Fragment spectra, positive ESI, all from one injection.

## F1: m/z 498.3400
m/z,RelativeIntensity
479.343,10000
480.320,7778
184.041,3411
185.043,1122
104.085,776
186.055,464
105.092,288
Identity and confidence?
Ion formula probably C27H48NO7+. This scan alone may not settle the call. Some main peaks are unassigned, so the spectrum may be mixed. Observed at 7.6 min.

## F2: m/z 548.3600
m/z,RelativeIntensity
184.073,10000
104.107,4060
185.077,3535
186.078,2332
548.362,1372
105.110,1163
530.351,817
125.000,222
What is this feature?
A weak lead: LPC 20:3, C28H52NO7P, [M+H]+. What was isolated is the M+2 isotope of that ion. (p = 0.65). Observed at 7.4 min.

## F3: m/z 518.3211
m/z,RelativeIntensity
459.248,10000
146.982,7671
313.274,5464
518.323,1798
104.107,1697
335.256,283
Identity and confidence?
A weak lead: LPC 16:0, C24H50NO7P, [M+Na]+. (p = 0.64). Observed at 7.5 min.
Fragment ions: m/z 518.323 precursor; m/z 459.248 C21H41NaO7P+ (C3H9N lost); m/z 313.274 C19H37O3+; m/z 146.982 C2H5NaO4P+; m/z 104.107 C5H14NO+

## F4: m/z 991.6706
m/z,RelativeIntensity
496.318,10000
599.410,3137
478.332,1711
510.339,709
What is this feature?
Composition C48H101N2O14P2+; not identified further. This scan alone may not settle the call. (p = 0.95). Observed at 7.6 min.
Fragment ions: m/z 599.410 C28H59N2O11+; m/z 496.318 C27H47NO5P+; m/z 478.332 C31H44NO3+

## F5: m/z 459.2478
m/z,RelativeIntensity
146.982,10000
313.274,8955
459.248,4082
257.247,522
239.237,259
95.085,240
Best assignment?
[M+Na]+ of C21H41O7P; a weak lead is C=COP(=O)(O)OCC(O)COC(=O)CCCCCCCCCCCCCCC or something close to it. Likely class: Glycerophospholipids. (p = 0.51). Observed at 7.4 min.
Fragment ions: m/z 459.248 precursor; m/z 313.274 C19H37O3+; m/z 257.247 C16H33O2+; m/z 146.982 C2H5NaO4P+
Possible structures for C21H41O7P [M+Na]+ (probability): C=COP(=O)(O)OCC(O)COC(=O)CCCCCCCCCCCCCCC 25%; CCCCCCCCCCCCCCCC(=O)OCC(O)COP1(=O)OCCO1 (in silico) 10%; none of these 65%

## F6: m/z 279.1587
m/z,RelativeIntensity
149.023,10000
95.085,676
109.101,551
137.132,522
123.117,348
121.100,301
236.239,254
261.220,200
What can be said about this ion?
[M+H]+ of C16H22O4; a weak lead is Dibutyl phthalate, CCCCOC(=O)c1ccccc1C(=O)OCCCC or something close to it. Likely class: Benzene and substituted derivatives. (p = 0.51). Observed at 7.5 min.
Fragment ions: m/z 149.023 C8H5O3+; m/z 137.132 C10H17+; m/z 109.101 C8H13+; m/z 95.085 C7H11+
Possible structures for C16H22O4 [M+H]+ (probability): Dibutyl phthalate, CCCCOC(=O)c1ccccc1C(=O)OCCCC 51%; Diisobutyl phthalate, CC(C)COC(=O)c1ccccc1C(=O)OCC(C)C 7%; MEHP, CCCCC(CC)COC(=O)c1ccccc1C(=O)O 5%; none of these 37%

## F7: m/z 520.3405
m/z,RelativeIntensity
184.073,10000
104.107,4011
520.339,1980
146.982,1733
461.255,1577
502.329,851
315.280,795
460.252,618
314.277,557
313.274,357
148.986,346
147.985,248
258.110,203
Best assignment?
A weak lead: LPC 18:2, C26H50NO7P, [M+H]+. (p = 0.59). Observed at 7.3 min.
Fragment ions: m/z 520.339 precursor; m/z 502.329 C26H49NO6P+ (H2O lost); m/z 184.073 C5H15NO4P+; m/z 104.107 C5H14NO+

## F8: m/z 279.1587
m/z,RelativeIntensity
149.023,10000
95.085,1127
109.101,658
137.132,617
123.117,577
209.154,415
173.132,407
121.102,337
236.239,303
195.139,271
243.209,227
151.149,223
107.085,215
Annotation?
[M+H]+ of C16H22O4; a weak lead is Dibutyl phthalate, CCCCOC(=O)c1ccccc1C(=O)OCCCC or something close to it. Likely class: Benzene and substituted derivatives. (p = 0.50). Observed at 7.2 min.
Fragment ions: m/z 209.154 C13H21O2+ (C3H2O2 lost); m/z 173.132 C13H17+; m/z 149.023 C8H5O3+; m/z 137.132 C10H17+; m/z 123.117 C9H15+; m/z 109.101 C8H13+; m/z 95.085 C7H11+
Possible structures for C16H22O4 [M+H]+ (probability): Dibutyl phthalate, CCCCOC(=O)c1ccccc1C(=O)OCCCC 50%; Diisobutyl phthalate, CC(C)COC(=O)c1ccccc1C(=O)OCC(C)C 7%; MEHP, CCCCC(CC)COC(=O)c1ccccc1C(=O)O 5%; none of these 38%

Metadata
Acquired on: LTQ Velos ETD
Method: LC-MS/MS lipidomics positive mode
Run type: pooled QC
Project: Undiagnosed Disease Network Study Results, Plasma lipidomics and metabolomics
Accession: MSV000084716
